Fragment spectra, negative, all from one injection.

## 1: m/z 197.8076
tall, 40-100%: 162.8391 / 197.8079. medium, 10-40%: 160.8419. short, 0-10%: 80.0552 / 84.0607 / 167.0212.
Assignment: Reads as inorganic or metal-containing ion.

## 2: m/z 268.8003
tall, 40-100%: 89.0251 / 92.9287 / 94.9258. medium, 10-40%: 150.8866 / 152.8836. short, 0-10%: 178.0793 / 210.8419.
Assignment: Reads as inorganic or metal-containing ion.

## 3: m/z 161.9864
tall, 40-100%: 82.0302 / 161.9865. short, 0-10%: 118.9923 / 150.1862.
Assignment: Likely Acesulfame, CC1=CC(=O)NS(=O)(=O)O1 (C4H5NO4S, [M-H]-).
Annotated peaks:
82.0302 = C4H4NO-
161.9865 = C4H4NO4S- (precursor)
Ranked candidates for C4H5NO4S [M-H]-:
Acesulfame, CC1=CC(=O)NS(=O)(=O)O1 0.90
6-methylidene-2,2-dioxo-3H-oxathiazin-4-ol, C=C1C=C(O)NS(=O)(=O)O1 0.06
none of these 0.04

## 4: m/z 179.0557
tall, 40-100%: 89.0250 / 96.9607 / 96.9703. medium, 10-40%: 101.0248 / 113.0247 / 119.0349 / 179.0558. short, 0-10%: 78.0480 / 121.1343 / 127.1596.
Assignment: The ion is C6H11O6-. Some main peaks are unassigned, so the spectrum may be mixed.

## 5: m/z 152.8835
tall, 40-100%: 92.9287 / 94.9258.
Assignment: Reads as inorganic or metal-containing ion.

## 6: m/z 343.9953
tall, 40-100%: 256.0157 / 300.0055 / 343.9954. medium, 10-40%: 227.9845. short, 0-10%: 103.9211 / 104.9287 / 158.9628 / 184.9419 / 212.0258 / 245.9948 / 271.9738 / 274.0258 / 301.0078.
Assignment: Precursor loses CO2 to 300.0055. Candidate ion formulas, none certain: C7H11N3O9PS- (83% of fragment height).

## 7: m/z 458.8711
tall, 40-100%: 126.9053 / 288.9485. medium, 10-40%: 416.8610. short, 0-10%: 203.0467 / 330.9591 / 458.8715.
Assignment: Reads as inorganic or metal-containing ion.

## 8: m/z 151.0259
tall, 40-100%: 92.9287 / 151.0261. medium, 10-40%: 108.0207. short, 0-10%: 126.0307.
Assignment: The ion is C5H3N4O2-.

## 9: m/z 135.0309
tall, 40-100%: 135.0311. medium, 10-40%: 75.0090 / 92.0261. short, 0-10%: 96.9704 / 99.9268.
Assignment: Best ion formula, uncertain: C5H3N4O-. May be an in-source fragment.
Annotated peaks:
92.0261 = C4H2N3-
135.0311 = C5H3N4O- (precursor)

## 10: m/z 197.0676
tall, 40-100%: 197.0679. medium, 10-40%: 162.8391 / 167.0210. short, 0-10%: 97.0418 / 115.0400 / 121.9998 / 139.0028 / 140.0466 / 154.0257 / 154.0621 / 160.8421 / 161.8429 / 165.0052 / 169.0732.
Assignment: Best ion formula, uncertain: C6H13O7-. Another ion of the same compound would help confirm this.

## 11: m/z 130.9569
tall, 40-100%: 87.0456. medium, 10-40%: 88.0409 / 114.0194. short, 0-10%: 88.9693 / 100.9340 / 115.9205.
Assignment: Unassigned.

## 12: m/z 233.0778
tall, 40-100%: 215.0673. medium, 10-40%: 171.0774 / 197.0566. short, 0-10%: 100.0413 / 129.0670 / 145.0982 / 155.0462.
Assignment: [M-H]- of C8H14N2O6; best candidate, uncertain: Ethylenediaminetriacetic acid, O=C(O)CNCCN(CC(=O)O)CC(=O)O. Class: Carboxylic acids and derivatives.
Annotated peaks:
100.0413 = C4H6NO2-
129.0670 = C5H9N2O2-
145.0982 = C6H13N2O2-
171.0774 = C7H11N2O3-
197.0566 = C8H9N2O4-
215.0673 = C8H11N2O5-
Ranked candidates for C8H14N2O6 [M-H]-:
Ethylenediaminetriacetic acid, O=C(O)CNCCN(CC(=O)O)CC(=O)O 0.61
none of these 0.39

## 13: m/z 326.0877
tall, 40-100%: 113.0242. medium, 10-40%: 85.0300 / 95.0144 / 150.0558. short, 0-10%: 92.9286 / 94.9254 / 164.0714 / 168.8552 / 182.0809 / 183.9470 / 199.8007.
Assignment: [M-H]- of C14H17NO8; probably Acetaminophen glucuronide, CC(=O)Nc1ccc(OC2OC(C(=O)O)C(O)C(O)C2O)cc1 or a near isomer.
Annotated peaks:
85.0300 = C4H5O2-
95.0144 = C5H3O2-
113.0242 = C5H5O3-
150.0558 = C8H8NO2-
164.0714 = C9H10NO2-
Ranked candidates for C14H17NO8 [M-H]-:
Acetaminophen glucuronide, CC(=O)Nc1ccc(OC2OC(C(=O)O)C(O)C(O)C2O)cc1 0.15
CC(=O)Nc1ccccc1OC1OC(C(=O)O)C(O)C(O)C1O 0.07
none of these 0.78

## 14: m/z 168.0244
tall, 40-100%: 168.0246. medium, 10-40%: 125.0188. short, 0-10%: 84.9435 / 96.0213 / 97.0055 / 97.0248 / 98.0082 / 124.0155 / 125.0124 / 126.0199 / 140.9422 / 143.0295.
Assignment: Precursor loses HNCO to 125.0188. Candidate ion formulas, none certain: C4H11NO2PS- (40% of fragment height).

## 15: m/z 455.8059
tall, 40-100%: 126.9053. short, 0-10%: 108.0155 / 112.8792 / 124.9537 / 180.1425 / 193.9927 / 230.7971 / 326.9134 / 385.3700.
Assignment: Reads as inorganic or metal-containing ion.

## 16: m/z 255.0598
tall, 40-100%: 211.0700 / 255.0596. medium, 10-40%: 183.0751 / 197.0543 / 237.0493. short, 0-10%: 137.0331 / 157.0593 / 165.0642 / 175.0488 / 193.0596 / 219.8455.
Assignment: [M+Na-2H]- of C8H14N2O6; best candidate, uncertain: Ethylenediaminetriacetic acid, O=C(O)CNCCN(CC(=O)O)CC(=O)O. Class: Carboxylic acids and derivatives. Another ion of the same compound would help confirm this.
Annotated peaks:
137.0331 = C4H6N2NaO2-
175.0488 = C7H8N2NaO2-
183.0751 = C6H12N2NaO3-
193.0596 = C7H10N2NaO3-
197.0543 = C6H10N2NaO4-
211.0700 = C7H12N2NaO4-
237.0493 = C8H10N2NaO5-
255.0596 = C8H12N2NaO6- (precursor)

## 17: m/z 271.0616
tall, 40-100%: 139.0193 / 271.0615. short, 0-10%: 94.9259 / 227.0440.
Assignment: Best ion formula, uncertain: C15H11O5-.

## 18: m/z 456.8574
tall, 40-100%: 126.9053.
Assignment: Reads as inorganic or metal-containing ion.

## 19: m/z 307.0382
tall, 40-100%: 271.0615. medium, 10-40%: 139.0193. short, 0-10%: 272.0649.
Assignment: C15H12ClO5-; most likely C15H13ClO5 as [M-H]-. No structure assigned.
Annotated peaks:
271.0615 = C15H11O5-

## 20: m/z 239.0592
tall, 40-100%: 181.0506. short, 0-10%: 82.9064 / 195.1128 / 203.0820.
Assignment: The ion is C11H12ClN2O2-. Another ion of the same compound would help confirm this. Some main peaks are unassigned, so the spectrum may be mixed.

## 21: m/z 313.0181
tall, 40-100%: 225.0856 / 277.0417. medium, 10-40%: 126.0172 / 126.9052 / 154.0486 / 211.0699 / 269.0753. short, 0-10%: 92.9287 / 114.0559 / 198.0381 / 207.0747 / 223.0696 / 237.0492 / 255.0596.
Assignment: Precursor loses HCl to 277.0417.

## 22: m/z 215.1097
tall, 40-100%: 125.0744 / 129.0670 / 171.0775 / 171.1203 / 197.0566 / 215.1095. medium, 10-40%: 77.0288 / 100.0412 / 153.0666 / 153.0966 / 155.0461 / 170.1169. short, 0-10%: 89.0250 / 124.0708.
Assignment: Precursor loses CO2 to 171.1203.

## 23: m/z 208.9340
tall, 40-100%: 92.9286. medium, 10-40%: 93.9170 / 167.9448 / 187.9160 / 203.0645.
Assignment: Reads as inorganic or metal-containing ion.

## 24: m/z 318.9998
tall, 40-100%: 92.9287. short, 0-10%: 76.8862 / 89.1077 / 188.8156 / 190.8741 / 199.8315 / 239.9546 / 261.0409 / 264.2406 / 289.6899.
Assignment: Reads as inorganic or metal-containing ion.

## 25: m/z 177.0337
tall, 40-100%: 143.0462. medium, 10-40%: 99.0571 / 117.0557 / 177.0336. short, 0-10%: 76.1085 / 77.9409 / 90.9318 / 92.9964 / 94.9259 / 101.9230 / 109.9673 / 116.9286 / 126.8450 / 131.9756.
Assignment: [M-H]- of C5H10N2O3S; a weak lead is Cys-gly, NC(CS)C(=O)NCC(=O)O or something close to it. Class: Carboxylic acids and derivatives.
Annotated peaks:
99.0571 = C4H7N2O-
117.0557 = C5H9O3-
131.9756 = C3H2NO3S-
143.0462 = C5H7N2O3-
177.0336 = C5H9N2O3S- (precursor)
Ranked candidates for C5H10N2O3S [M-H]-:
Cys-gly, NC(CS)C(=O)NCC(=O)O 0.47
none of these 0.53

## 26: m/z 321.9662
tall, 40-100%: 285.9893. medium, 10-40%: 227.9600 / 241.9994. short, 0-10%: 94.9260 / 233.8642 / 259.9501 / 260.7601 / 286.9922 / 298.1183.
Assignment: Precursor loses HCl to 285.9893, HPO3 to 241.9994.

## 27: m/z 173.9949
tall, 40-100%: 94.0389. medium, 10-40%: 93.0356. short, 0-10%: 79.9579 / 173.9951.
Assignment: The ion is C6H5O4S-. The selected precursor is its M+1 isotope peak.

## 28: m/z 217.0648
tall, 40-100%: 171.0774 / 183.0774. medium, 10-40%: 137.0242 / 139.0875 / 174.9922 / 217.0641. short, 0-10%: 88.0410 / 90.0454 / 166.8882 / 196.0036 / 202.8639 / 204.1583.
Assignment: Precursor loses H2S to 183.0774.

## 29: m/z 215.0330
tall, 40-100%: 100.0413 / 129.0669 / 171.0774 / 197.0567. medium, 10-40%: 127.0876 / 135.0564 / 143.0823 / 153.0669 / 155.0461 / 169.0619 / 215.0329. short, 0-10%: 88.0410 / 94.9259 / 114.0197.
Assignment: Unassigned.
